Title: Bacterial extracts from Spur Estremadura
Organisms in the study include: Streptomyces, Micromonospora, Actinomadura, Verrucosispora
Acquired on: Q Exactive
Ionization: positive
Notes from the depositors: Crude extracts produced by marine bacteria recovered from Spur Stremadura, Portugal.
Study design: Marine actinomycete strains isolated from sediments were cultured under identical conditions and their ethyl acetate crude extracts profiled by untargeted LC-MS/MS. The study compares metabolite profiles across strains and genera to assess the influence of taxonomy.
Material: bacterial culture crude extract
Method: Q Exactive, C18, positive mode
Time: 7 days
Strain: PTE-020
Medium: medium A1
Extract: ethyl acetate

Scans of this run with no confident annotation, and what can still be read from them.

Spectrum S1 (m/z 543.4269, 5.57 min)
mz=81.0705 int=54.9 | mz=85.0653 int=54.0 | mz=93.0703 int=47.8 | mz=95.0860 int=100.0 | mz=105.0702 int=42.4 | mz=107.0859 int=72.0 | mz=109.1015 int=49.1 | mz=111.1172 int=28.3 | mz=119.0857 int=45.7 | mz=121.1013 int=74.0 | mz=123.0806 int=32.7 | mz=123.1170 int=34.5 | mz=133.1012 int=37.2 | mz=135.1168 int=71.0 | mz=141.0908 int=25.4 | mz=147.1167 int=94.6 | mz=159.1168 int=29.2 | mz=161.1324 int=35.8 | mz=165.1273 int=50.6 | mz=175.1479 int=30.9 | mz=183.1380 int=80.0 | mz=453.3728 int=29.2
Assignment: Formula candidates: C31H59O7+ (100% of fragment height). If right, neutral C31H58O7, [M+H]+. Under C31H59O7+: main product ions: 453.3728 C31H49O2+, 183.1380 C11H19O2+, 175.1479 C13H19+, 165.1273 C11H17O+, 161.1324 C12H17+, 159.1168 C12H15+, 147.1167 C11H15+, 141.0908 C8H13O2+, 135.1168 C10H15+, 133.1012 C10H13+, 123.1170 C9H15+, 123.0806 C8H11O+, 121.1013 C9H13+, 119.0857 C9H11+, 111.1172 C8H15+, 109.1015 C8H13+, 107.0859 C8H11+, 105.0702 C8H9+, 95.0860 C7H11+, 93.0703 C7H9+, 85.0653 C5H9O+, 81.0705 C6H9+.

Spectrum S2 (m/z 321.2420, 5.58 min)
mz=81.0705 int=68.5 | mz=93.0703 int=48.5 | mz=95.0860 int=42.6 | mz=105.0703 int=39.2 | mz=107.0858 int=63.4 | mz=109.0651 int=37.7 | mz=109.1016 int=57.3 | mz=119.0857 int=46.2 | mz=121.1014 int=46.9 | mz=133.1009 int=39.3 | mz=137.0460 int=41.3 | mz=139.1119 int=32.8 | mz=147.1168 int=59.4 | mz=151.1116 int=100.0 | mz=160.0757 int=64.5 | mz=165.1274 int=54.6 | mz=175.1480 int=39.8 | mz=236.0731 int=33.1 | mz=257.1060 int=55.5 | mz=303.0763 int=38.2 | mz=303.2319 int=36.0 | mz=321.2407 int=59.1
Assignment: Ion C20H33O3+, likely [M+H]+ of C20H32O3; structure open. Confidence 0.84.
Candidates for C20H32O3 [M+H]+, with the chance of each: Isocupressic acid, C=C1CCC2C(C)(C(=O)O)CCCC2(C)C1CCC(C)=CCO: 0.07; CC1(O)CC23CCC4C(C)(C(=O)O)CCCC4(C)C2CCC1C3: 0.05; 6-Oxocativic acid, CC1=CC(=O)C2C(C)(C)CCCC2(C)C1CCC(C)CC(=O)O: 0.04; not listed: 0.84
Annotated peaks: 81.0705 = C6H9+; 93.0703 = C7H9+; 95.0860 = C7H11+; 105.0703 = C8H9+; 107.0858 = C8H11+; 109.0651 = C7H9O+; 109.1016 = C8H13+; 119.0857 = C9H11+; 121.1014 = C9H13+; 133.1009 = C10H13+; 139.1119 = C9H15O+; 147.1168 = C11H15+; 151.1116 = C10H15O+; 165.1274 = C11H17O+; 175.1480 = C13H19+; 303.2319 = C20H31O2+ (H2O lost); 321.2407 = precursor

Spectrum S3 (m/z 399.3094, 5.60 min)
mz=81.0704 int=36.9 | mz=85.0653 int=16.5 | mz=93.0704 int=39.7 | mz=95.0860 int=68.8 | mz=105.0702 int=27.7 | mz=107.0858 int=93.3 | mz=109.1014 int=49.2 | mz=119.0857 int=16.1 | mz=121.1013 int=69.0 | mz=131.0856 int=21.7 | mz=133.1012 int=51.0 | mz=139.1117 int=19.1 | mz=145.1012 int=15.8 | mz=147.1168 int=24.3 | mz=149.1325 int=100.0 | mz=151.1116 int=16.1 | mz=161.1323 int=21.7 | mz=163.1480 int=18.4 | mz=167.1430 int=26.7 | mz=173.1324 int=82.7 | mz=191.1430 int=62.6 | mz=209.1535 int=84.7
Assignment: Formula candidates: C23H43O5+ (100% of fragment height). If right, neutral C23H42O5, [M+H]+. Under C23H43O5+: fragment formulas: 209.1535 C13H21O2+, 191.1430 C13H19O+, 173.1324 C13H17+, 167.1430 C11H19O+, 163.1480 C12H19+, 161.1323 C12H17+, 151.1116 C10H15O+, 149.1325 C11H17+, 147.1168 C11H15+, 145.1012 C11H13+, 139.1117 C9H15O+, 133.1012 C10H13+, 131.0856 C10H11+, 121.1013 C9H13+, 119.0857 C9H11+, 109.1014 C8H13+, 107.0858 C8H11+, 105.0702 C8H9+, 95.0860 C7H11+, 93.0704 C7H9+, 85.0653 C5H9O+, 81.0704 C6H9+.

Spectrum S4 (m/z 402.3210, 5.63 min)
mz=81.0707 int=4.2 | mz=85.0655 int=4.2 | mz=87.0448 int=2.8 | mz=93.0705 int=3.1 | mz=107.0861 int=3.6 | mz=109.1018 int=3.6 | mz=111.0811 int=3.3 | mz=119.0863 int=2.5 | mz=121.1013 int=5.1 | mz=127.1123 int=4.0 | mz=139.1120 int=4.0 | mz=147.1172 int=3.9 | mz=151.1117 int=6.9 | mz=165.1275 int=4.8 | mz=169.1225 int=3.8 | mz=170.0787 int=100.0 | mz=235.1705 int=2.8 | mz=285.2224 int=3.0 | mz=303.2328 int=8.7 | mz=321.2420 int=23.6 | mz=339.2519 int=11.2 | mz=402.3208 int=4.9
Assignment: Ion formula probably C22H44NO5+. Some main peaks are unassigned, so the spectrum may be mixed.

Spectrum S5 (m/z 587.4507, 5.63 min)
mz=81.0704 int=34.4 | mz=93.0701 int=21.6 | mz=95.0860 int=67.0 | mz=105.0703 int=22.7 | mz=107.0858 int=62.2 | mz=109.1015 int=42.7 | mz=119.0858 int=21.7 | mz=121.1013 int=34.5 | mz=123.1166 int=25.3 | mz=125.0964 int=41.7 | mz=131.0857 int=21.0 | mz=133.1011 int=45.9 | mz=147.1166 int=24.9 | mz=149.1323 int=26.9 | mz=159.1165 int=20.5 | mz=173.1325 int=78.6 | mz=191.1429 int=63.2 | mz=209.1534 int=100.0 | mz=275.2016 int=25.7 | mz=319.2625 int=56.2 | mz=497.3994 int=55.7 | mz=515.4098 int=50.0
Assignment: Ion C33H63O8+, likely [M+H]+ of C33H62O8; structure open. Confidence 0.75.
Candidates for C33H62O8 [M+H]+, with the chance of each: PM-toxin B, CCCCCC(O)CC(=O)CCCCCC(O)CC(=O)CCCCCC(O)CC(=O)CCCCCC(O)CC(C)O: 0.43; 5,13,21,29,31-pentahydroxytritriacontane-7,15,23-trione, CCCCC(O)CC(=O)CCCCCC(O)CC(=O)CCCCCC(O)CC(=O)CCCCCC(O)CC(O)CC: 0.09; not listed: 0.48
Annotated peaks: 81.0704 = C6H9+; 93.0701 = C7H9+; 95.0860 = C7H11+; 105.0703 = C8H9+; 107.0858 = C8H11+; 109.1015 = C8H13+; 119.0858 = C9H11+; 121.1013 = C9H13+; 123.1166 = C9H15+; 125.0964 = C8H13O+; 131.0857 = C10H11+; 133.1011 = C10H13+; 147.1166 = C11H15+; 149.1323 = C11H17+; 159.1165 = C12H15+; 173.1325 = C13H17+; 191.1429 = C13H19O+; 209.1534 = C13H21O2+; 275.2016 = C18H27O2+; 319.2625 = C21H35O2+; 497.3994 = C33H53O3+ (H10O5 lost); 515.4098 = C33H55O4+ (H8O4 lost)

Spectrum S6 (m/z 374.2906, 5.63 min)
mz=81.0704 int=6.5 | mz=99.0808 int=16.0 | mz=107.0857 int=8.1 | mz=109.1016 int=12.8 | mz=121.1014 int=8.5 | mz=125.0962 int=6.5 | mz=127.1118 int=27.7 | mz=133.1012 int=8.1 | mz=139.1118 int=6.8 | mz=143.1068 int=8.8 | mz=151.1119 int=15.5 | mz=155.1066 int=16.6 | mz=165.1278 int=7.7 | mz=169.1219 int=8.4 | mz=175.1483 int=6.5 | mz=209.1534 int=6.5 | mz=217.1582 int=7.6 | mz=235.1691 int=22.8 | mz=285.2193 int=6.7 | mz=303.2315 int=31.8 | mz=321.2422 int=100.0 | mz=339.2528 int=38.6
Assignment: Ion C20H40NO5+, likely [M+NH4]+ of C20H36O5; structure open. Class: Prenol lipids. Confidence 0.87.
Annotated peaks: 81.0704 = C6H9+; 99.0808 = C6H11O+; 107.0857 = C8H11+; 109.1016 = C8H13+; 121.1014 = C9H13+; 125.0962 = C8H13O+; 127.1118 = C8H15O+; 133.1012 = C10H13+; 139.1118 = C9H15O+; 143.1068 = C8H15O2+; 151.1119 = C10H15O+; 155.1066 = C9H15O2+; 165.1278 = C11H17O+; 169.1219 = C10H17O2+; 175.1483 = C13H19+; 303.2315 = C20H31O2+ (H9NO3 lost); 321.2422 = C20H33O3+ (2 H2O + NH3 lost); 339.2528 = C20H35O4+ (H2O + NH3 lost)

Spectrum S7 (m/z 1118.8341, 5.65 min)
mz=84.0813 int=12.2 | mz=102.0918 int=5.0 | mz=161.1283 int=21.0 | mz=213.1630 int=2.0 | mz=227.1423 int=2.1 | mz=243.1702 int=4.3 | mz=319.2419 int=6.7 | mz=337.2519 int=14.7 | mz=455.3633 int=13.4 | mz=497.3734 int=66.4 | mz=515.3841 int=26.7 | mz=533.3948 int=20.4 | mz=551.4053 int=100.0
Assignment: Ion formula C62H112N5O12+; adduct and structure open. Class: Steroids and steroid derivatives. Another ion of the same compound would help confirm this. Confidence 0.93.
Annotated peaks: 84.0813 = C5H10N+; 102.0918 = C5H12NO+; 161.1283 = C7H17N2O2+; 243.1702 = C12H23N2O3+; 319.2419 = C24H31+; 337.2519 = C24H33O+; 455.3633 = C29H47N2O2+; 497.3734 = C31H49N2O3+; 515.3841 = C31H51N2O4+

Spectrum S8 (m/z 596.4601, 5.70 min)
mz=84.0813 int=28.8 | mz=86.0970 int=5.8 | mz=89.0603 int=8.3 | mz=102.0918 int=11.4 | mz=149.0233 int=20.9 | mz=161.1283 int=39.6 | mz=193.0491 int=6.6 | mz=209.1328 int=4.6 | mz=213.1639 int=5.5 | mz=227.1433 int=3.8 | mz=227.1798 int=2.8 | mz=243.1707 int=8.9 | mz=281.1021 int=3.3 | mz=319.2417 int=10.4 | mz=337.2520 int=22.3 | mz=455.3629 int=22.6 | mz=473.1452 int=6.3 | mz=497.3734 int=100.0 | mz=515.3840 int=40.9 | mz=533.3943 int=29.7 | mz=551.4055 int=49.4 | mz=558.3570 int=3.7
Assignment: Ion C33H62N3O6+, likely [M+NH4]+ of C33H58N2O6; structure open. Class: Steroids and steroid derivatives. Confidence 0.82.
Annotated peaks: 84.0813 = C5H10N+; 86.0970 = C5H12N+; 102.0918 = C5H12NO+; 149.0233 = C8H5O3+; 161.1283 = C7H17N2O2+; 193.0491 = C10H9O4+; 209.1328 = C16H17+; 213.1639 = C16H21+; 243.1707 = C12H23N2O3+; 319.2417 = C24H31+; 497.3734 = C31H49N2O3+ (C2H13NO3 lost); 515.3840 = C31H51N2O4+ (C2H11NO2 lost); 533.3943 = C31H53N2O5+ (C2H9NO lost); 551.4055 = C31H55N2O6+ (C2H7N lost)

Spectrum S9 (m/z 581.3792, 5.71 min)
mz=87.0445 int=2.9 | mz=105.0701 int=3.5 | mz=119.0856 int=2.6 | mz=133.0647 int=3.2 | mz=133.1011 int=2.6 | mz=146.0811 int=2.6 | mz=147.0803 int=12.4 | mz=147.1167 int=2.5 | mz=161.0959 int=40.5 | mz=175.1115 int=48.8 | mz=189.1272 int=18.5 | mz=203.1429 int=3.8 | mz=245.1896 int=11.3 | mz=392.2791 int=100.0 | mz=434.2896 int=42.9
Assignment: Formula candidates: C31H53N2O8+ (100% of fragment height).

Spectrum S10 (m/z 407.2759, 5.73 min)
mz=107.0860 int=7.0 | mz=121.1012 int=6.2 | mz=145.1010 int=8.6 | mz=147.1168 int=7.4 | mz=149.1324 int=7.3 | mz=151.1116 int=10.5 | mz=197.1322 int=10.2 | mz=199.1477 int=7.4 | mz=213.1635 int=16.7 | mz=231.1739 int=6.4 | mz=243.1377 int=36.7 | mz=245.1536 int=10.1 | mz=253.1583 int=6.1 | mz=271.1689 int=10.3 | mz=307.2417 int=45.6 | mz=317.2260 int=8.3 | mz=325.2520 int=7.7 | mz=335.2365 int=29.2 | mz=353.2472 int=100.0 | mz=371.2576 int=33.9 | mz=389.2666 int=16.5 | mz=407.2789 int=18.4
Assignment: Tentatively 3-alpha-7-beta-12-keto, CC(CCC(=O)O)C1CCC2C3C(O)CC4CC(O)CCC4(C)C3CC(=O)C12C (C24H38O5, [M+H]+). Class: Steroids and steroid derivatives. Confidence 0.65.
Candidates for C24H38O5 [M+H]+, with the chance of each: 3-alpha-7-beta-12-keto, CC(CCC(=O)O)C1CCC2C3C(O)CC4CC(O)CCC4(C)C3CC(=O)C12C: 0.65; CC(CCC(=O)O)C1CC(=O)C2C3CCC4CC(O)CCC4(C)C3CC(O)C12C: 0.05; not listed: 0.30
Annotated peaks: 107.0860 = C8H11+; 121.1012 = C9H13+; 145.1010 = C11H13+; 147.1168 = C11H15+; 149.1324 = C11H17+; 151.1116 = C10H15O+; 197.1322 = C15H17+; 199.1477 = C15H19+; 213.1635 = C16H21+; 231.1739 = C16H23O+; 245.1536 = C16H21O2+; 307.2417 = C23H31+; 317.2260 = C24H29+ (H10O5 lost); 325.2520 = C23H33O+ (CH6O4 lost); 335.2365 = C24H31O+ (H8O4 lost); 353.2472 = C24H33O2+ (3 H2O lost); 371.2576 = C24H35O3+ (2 H2O lost); 389.2666 = C24H37O4+ (H2O lost); 407.2789 = precursor

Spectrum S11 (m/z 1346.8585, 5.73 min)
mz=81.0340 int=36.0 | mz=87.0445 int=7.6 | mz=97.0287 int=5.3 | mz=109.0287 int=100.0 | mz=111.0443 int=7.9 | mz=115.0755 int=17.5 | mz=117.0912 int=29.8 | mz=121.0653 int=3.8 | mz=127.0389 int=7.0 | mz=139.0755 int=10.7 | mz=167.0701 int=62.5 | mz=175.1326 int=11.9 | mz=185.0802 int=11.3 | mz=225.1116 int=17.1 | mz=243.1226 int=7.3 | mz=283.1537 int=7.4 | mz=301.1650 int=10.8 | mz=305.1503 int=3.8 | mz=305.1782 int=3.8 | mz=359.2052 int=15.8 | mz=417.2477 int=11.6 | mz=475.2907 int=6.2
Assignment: Low-mass fragments fit 117.0912 C6H13O2+, 115.0755 C6H11O2+, 111.0443 C6H7O2+, 109.0287 C6H5O2+, 97.0287 C5H5O2+, 87.0445 C4H7O2+, 81.0340 C5H5O+.

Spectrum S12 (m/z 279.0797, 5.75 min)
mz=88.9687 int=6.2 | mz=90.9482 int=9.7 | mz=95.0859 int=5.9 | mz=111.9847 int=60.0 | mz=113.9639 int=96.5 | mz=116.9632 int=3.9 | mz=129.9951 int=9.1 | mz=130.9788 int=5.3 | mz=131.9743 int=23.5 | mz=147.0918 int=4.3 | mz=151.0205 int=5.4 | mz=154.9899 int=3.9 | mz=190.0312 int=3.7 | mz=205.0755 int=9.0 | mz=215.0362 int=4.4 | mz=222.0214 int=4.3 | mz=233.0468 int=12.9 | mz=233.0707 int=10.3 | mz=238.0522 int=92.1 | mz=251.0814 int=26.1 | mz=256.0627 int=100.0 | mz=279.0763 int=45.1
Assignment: Likely iron adduct ion: FeC12H19N2O2+. Confidence 0.92.

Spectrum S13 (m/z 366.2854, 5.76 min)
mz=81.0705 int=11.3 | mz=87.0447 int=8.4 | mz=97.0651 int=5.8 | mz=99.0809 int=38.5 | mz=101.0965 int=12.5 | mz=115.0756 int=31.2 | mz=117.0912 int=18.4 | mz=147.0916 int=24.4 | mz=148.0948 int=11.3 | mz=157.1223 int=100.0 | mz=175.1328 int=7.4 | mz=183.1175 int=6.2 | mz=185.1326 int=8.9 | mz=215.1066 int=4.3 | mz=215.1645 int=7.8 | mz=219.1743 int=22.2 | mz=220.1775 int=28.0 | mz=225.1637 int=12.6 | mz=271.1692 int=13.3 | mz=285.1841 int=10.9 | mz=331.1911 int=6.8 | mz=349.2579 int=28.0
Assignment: Ion C18H40NO6+, likely [M+NH4]+ of C18H36O6; structure open. Confidence 0.90.
Candidates for C18H36O6 [M+NH4]+, with the chance of each: C=CCOCC(C)OCC(C)OCC(C)OCC(C)OCC(C)O: 0.16; CC1COC(C)COC(C)COC(C)COC(C)COC(C)CO1: 0.11; 1,5,9,13,17,21-hexaoxacyclotetracosane, C1COCCCOCCCOCCCOCCCOCCCOC1: 0.07; C=CCOC(C)COC(C)COC(C)COC(C)COC(C)CO: 0.04; not listed: 0.62
Annotated peaks: 81.0705 = C6H9+; 87.0447 = C4H7O2+; 97.0651 = C6H9O+; 99.0809 = C6H11O+; 101.0965 = C6H13O+; 115.0756 = C6H11O2+; 117.0912 = C6H13O2+; 157.1223 = C9H17O2+; 175.1328 = C9H19O3+; 183.1175 = C14H15+; 185.1326 = C14H17+; 219.1743 = C15H23O+; 349.2579 = C18H37O6+ (NH3 lost)

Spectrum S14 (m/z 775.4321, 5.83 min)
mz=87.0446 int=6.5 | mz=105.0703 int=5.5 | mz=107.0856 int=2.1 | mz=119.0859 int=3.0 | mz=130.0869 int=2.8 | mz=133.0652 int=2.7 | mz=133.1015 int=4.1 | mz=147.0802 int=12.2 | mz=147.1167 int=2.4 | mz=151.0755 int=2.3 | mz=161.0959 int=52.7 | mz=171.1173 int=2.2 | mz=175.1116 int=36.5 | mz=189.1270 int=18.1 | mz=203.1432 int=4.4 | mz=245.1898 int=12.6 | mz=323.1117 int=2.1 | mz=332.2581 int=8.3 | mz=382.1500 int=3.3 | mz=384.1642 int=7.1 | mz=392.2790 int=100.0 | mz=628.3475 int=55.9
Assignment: Low-mass fragments fit 105.0703 C8H9+, 87.0446 C4H7O2+.

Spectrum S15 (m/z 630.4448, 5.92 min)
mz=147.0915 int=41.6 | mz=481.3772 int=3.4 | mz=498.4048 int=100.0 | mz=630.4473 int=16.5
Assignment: Neutral losses: C5H8O4 to 498.4048. Low-mass fragments fit 147.0915 C9H11N2+.

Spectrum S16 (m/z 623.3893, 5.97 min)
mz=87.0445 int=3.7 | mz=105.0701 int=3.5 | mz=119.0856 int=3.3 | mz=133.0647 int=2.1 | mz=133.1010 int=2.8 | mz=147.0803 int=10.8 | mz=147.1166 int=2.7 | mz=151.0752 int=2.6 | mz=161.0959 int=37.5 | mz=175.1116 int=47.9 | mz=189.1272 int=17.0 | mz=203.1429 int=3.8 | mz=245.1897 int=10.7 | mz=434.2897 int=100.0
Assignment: Formula candidates: C33H55N2O9+ (100% of fragment height).

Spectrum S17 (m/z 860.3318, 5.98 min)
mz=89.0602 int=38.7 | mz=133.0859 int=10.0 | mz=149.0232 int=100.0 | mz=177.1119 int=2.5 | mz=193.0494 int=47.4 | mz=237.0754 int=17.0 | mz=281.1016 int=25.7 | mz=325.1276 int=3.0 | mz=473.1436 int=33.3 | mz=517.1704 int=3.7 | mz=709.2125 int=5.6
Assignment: Ion formula probably C42H54NO18+. Confidence 0.53.
Annotated peaks: 89.0602 = C4H9O2+; 133.0859 = C6H13O3+; 149.0232 = C8H5O3+; 193.0494 = C10H9O4+; 237.0754 = C12H13O5+; 281.1016 = C14H17O6+; 473.1436 = C24H25O10+

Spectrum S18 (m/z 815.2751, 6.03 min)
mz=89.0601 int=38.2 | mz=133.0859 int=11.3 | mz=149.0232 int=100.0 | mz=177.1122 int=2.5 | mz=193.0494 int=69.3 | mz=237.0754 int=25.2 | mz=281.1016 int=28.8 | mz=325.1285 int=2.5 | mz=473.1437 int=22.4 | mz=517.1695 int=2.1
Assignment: Ion C40H47O18+, likely [M+H]+ of C40H46O18; structure open. Confidence 0.87.
Candidates for C40H46O18 [M+H]+, with the chance of each: O=C(OCCOCCO)c1ccc(C(=O)OCCOCCOC(=O)c2ccc(C(=O)OCCOCCOC(=O)c3ccc(C(=O)OCCOCCO)cc3)cc2)cc1: 0.13; O=C(OCCOCCO)c1ccccc1C(=O)OCCOCCOC(=O)c1ccccc1C(=O)OCCOCCOC(=O)c1ccccc1C(=O)OCCOCCO (in silico): 0.04; O=C(OCCOCCOCCO)c1ccccc1C(=O)OCCOC(=O)c1ccccc1C(=O)OCCOC(=O)c1ccccc1C(=O)OCCOCCOCCO (in silico): 0.03; not listed: 0.80
Annotated peaks: 89.0601 = C4H9O2+; 133.0859 = C6H13O3+; 149.0232 = C8H5O3+; 193.0494 = C10H9O4+; 237.0754 = C12H13O5+; 281.1016 = C14H17O6+; 473.1437 = C24H25O10+

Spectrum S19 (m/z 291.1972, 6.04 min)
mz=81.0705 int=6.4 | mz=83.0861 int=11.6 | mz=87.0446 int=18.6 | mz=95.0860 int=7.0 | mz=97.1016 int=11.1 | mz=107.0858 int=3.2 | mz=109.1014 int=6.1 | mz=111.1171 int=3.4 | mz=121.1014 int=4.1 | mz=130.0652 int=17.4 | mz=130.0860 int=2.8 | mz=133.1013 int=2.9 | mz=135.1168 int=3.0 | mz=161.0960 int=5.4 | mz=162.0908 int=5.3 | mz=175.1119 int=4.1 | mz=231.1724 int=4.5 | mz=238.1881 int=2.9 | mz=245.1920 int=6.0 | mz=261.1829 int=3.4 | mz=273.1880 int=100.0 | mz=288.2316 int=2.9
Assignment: Ion formula probably C18H27O3+. A better scan would help confirm this.

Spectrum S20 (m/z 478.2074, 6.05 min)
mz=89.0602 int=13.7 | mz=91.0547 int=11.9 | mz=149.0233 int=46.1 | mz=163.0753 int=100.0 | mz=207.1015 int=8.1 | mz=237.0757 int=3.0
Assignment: Formula candidates: C24H32NO9+ (96% of fragment height). If right, neutral C24H28O9, [M+NH4]+. Under C24H32NO9+: assigned ions: 207.1015 C12H15O3+, 163.0753 C10H11O2+, 149.0233 C8H5O3+, 91.0547 C7H7+, 89.0602 C4H9O2+.

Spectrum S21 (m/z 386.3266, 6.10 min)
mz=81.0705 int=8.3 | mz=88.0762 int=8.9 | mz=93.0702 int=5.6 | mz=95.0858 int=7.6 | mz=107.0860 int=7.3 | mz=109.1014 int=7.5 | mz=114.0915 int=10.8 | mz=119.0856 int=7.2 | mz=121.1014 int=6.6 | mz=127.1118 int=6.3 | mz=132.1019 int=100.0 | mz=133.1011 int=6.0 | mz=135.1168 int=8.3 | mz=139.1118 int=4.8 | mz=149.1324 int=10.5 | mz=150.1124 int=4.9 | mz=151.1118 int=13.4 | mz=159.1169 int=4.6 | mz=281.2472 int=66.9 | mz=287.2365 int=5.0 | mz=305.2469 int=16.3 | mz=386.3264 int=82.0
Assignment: Ion formula C22H44NO4+; adduct and structure open. Class: Fatty Acyls. A better scan would help confirm this. Confidence 0.91.
Annotated peaks: 81.0705 = C6H9+; 88.0762 = C4H10NO+; 93.0702 = C7H9+; 95.0858 = C7H11+; 107.0860 = C8H11+; 109.1014 = C8H13+; 114.0915 = C6H12NO+; 119.0856 = C9H11+; 121.1014 = C9H13+; 127.1118 = C8H15O+; 132.1019 = C6H14NO2+; 133.1011 = C10H13+; 135.1168 = C10H15+; 139.1118 = C9H15O+; 149.1324 = C11H17+; 150.1124 = C6H16NO3+; 151.1118 = C10H15O+; 159.1169 = C12H15+; 281.2472 = C18H33O2+; 287.2365 = C20H31O+ (C2H13NO3 lost); 305.2469 = C20H33O2+ (C2H11NO2 lost); 386.3264 = precursor

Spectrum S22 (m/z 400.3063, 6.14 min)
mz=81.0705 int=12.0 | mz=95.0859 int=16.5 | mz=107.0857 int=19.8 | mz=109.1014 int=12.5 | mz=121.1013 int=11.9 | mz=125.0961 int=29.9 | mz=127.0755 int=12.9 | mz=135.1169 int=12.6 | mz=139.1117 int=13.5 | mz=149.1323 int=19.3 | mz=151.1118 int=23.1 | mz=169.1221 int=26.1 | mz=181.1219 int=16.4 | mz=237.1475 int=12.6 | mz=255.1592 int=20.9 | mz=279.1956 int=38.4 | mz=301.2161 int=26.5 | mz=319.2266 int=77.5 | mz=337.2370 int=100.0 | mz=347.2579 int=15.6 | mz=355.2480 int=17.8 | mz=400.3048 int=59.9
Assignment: Ion formula probably C22H42NO5+. Confidence 0.86.
Annotated peaks: 81.0705 = C6H9+; 95.0859 = C7H11+; 107.0857 = C8H11+; 109.1014 = C8H13+; 121.1013 = C9H13+; 125.0961 = C8H13O+; 127.0755 = C7H11O2+; 135.1169 = C10H15+; 139.1117 = C9H15O+; 149.1323 = C11H17+; 151.1118 = C10H15O+; 169.1221 = C10H17O2+; 181.1219 = C11H17O2+; 255.1592 = C14H23O4+; 301.2161 = C20H29O2+ (C2H13NO3 lost); 319.2266 = C20H31O3+ (C2H11NO2 lost); 337.2370 = C20H33O4+ (C2H9NO lost); 347.2579 = C22H35O3+ (2 H2O + NH3 lost); 355.2480 = C20H35O5+ (C2H7N lost); 400.3048 = precursor
